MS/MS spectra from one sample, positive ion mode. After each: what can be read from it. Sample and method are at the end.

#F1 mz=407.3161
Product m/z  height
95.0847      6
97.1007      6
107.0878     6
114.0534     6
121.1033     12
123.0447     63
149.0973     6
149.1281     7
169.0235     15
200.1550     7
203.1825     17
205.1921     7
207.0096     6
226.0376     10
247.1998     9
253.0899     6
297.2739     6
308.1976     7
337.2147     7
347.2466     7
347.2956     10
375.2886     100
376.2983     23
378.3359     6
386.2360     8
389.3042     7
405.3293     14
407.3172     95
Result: Tentative composition C25H43O4+. Eluted at 9.9 min.
Assigned peaks: 95.0847: C7H11+; 97.1007: C7H13+; 123.0447: C7H7O2+; 347.2956: C23H39O2+ (C2H4O2 lost); 375.2886: C24H39O3+ (CH4O lost); 376.2983: C24H40O3+•; 389.3042: C25H41O3+ (H2O lost); 407.3172: C25H43O4+ precursor

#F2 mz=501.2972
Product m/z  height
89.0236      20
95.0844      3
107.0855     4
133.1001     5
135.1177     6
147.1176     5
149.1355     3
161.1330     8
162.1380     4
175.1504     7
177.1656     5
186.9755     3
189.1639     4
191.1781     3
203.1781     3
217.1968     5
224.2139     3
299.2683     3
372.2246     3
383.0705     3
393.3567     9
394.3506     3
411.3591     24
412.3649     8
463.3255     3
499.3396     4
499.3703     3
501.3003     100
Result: Fragments with one fitting formula: 161.1330 C12H17+, 147.1176 C11H15+, 107.0855 C8H11+, 89.0236 C3H5O3+. Eluted at 9.4 min.

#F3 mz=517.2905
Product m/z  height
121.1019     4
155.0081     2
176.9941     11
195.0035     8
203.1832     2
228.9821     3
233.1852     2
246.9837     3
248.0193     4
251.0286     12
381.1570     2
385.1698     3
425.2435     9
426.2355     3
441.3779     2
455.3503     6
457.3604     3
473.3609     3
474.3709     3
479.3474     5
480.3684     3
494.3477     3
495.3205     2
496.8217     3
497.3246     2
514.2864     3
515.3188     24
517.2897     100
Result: The ion is C24H47NaO8P+. This ion alone may not settle the call. Eluted at 8.1 min.

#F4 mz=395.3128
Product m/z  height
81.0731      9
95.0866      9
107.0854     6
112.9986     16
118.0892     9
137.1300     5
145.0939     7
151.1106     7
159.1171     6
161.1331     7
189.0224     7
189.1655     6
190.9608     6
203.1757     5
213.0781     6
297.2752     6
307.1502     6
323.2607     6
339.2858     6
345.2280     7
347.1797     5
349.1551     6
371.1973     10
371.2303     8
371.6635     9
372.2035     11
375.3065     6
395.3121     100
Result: Neutral losses: HF to 375.3065. Fragments with one fitting formula: 161.1331 C12H17+, 159.1171 C12H15+, 107.0854 C8H11+. Eluted at 9.9 min.

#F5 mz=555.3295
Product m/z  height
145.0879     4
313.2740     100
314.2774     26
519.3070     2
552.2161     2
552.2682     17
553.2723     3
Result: Likely formula C26H51O10P ([M+H]+, ion C26H52O10P+). Class: Glycerophospholipids. Eluted at 8.6 min.
Assigned peaks: 313.2740: C19H37O3+

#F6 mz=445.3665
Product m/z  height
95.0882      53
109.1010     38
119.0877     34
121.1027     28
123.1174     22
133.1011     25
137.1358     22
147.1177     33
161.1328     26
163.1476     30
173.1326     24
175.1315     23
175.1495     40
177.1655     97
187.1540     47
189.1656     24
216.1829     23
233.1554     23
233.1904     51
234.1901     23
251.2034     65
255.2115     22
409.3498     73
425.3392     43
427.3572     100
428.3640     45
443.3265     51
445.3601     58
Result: Neutral losses: H2O to 427.3572. Fragments with one fitting formula: 173.1326 C13H17+, 163.1476 C12H19+, 161.1328 C12H17+, 133.1011 C10H13+, 123.1174 C9H15+, 109.1010 C8H13+. Eluted at 7.6 min.

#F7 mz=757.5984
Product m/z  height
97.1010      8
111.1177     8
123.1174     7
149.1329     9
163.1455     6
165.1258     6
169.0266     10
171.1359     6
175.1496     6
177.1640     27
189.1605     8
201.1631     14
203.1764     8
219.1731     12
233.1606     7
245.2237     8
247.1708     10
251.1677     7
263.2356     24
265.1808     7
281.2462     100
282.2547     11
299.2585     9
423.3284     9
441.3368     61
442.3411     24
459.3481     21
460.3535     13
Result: Fragments with one fitting formula: 149.1329 C11H17+, 123.1174 C9H15+, 97.1010 C7H13+. Eluted at 7.6 min.

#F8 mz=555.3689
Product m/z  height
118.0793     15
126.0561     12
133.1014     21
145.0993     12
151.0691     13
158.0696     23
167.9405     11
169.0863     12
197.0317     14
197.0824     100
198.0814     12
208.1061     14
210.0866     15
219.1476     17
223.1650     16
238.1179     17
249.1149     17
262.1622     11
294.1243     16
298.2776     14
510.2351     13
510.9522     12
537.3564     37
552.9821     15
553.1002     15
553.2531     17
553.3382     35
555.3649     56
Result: Fragments with one fitting formula: 169.0863 C9H13O3+, 133.1014 C10H13+. Eluted at 10.7 min.

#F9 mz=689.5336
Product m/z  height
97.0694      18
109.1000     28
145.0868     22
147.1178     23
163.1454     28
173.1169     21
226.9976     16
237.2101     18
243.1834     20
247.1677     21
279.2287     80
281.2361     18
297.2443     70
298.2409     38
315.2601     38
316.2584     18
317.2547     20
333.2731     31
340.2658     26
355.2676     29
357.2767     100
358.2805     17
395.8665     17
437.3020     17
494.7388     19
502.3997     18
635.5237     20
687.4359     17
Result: No annotation. Eluted at 10.4 min.

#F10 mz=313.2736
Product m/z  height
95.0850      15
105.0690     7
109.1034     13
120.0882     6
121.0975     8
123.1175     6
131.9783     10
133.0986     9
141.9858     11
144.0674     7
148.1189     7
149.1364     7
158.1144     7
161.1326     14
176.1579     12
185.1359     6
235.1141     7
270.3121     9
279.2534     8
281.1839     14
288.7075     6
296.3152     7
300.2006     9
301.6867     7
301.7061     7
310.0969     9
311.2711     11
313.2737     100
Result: Tentative composition C19H37O3+. Eluted at 8.6 min.

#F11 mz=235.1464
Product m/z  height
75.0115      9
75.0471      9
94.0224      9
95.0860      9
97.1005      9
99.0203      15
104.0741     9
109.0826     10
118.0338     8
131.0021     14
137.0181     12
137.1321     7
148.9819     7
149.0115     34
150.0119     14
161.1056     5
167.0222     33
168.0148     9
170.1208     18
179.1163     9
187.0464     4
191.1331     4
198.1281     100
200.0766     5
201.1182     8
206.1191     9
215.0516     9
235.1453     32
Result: Fragments with one fitting formula: 95.0860 C7H11+. Eluted at 7.7 min.

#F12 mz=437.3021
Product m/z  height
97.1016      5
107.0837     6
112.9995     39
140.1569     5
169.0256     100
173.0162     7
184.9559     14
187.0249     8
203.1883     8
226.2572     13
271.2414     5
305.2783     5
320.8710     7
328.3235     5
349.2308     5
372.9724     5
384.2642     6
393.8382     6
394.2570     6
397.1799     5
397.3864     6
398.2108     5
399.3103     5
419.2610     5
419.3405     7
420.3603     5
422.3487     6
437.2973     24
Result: Tentative composition C22H46O6P+. Eluted at 11.0 min.
Assigned peaks: 97.1016: C7H13+; 112.9995: CH6O4P+; 169.0256: C4H10O5P+; 271.2414: C20H31+
Ranked candidates for C22H45O6P [M+H]+: 2-[2-[(Z)-octadec-9-enoxy]ethoxy]ethyl dihydrogen phosphate, CCCCCCCCC=CCCCCCCCCOCCOCCOP(=O)(O)O 0.09; 2-(2-octadec-1-enoxyethoxy)ethyl dihydrogen phosphate, CCCCCCCCCCCCCCCCC=COCCOCCOP(=O)(O)O 0.07; CCCCCCCCC=CCCCCCCCCOCC(COP(=O)(O)O)OC 0.05; CCCCCCCCC=CCCCCCCCCOC(C(CO)OC)P(=O)(O)O 0.05; something else 0.74

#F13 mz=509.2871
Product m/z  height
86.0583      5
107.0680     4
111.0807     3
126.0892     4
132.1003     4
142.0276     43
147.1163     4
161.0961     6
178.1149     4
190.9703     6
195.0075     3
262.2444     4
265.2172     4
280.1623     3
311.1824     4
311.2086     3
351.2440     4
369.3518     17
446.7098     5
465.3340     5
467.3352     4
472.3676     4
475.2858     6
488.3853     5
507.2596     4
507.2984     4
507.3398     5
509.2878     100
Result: Fragments with one fitting formula: 147.1163 C11H15+, 111.0807 C7H11O+. Eluted at 9.4 min.

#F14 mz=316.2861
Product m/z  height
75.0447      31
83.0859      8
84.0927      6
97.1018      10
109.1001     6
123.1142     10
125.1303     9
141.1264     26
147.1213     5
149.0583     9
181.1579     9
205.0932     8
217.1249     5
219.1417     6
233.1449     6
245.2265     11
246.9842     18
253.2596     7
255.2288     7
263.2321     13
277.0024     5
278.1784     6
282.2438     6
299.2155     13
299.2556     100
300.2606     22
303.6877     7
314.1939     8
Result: Fragments with one fitting formula: 97.1018 C7H13+, 83.0859 C6H11+, 75.0447 C3H7O2+. Eluted at 8.5 min.

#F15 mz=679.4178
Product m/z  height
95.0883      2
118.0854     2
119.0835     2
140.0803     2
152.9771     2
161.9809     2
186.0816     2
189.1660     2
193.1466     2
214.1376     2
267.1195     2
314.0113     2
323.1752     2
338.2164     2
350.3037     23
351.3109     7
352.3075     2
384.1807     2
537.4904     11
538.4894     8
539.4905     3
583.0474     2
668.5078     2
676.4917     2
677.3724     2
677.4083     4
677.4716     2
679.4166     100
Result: The ion is C39H60NaO8+. This ion alone may not settle the call. Eluted at 9.7 min.

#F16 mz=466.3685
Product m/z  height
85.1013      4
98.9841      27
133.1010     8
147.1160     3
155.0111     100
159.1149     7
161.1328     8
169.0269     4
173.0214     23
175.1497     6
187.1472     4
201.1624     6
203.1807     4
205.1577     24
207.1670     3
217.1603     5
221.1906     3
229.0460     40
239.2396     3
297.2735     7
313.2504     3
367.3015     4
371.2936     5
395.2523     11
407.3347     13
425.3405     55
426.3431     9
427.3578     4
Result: Tentative composition C31H48NO2+. This ion alone may not settle the call. Some main peaks are unassigned, so the spectrum may be mixed. Eluted at 7.9 min.

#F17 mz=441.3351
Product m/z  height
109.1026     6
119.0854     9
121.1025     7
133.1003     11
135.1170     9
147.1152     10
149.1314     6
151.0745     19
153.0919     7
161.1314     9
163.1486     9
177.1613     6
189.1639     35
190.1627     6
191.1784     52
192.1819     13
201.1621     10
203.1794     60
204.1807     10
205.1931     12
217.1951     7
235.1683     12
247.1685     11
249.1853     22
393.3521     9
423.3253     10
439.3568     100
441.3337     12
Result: Fragments with one fitting formula: 163.1486 C12H19+, 135.1170 C10H15+, 119.0854 C9H11+. Eluted at 9.1 min.

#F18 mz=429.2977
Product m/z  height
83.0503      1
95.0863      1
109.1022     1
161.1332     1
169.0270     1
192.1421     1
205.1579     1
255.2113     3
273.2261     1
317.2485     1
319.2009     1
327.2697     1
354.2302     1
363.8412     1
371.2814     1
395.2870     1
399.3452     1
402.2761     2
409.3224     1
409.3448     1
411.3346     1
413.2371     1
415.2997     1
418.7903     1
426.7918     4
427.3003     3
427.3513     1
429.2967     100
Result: The ion is C25H42NaO4+. This ion alone may not settle the call. Eluted at 7.8 min.

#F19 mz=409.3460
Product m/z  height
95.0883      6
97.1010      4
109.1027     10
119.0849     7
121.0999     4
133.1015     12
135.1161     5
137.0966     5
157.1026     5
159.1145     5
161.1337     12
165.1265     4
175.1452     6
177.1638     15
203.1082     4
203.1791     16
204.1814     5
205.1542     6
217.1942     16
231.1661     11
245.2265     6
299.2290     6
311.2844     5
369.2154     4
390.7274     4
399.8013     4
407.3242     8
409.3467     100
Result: Fragments with one fitting formula: 137.0966 C9H13O+, 133.1015 C10H13+, 119.0849 C9H11+, 97.1010 C7H13+. Eluted at 9.9 min.

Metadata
Sample origin: Mus musculus
Mass spectrometer: maXis
Study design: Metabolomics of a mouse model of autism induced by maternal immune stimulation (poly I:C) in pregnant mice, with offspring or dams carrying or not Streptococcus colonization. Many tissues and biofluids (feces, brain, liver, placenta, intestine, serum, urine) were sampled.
Sample: treatment: poly I:C, no Streptococcus; material: cecum
Dataset: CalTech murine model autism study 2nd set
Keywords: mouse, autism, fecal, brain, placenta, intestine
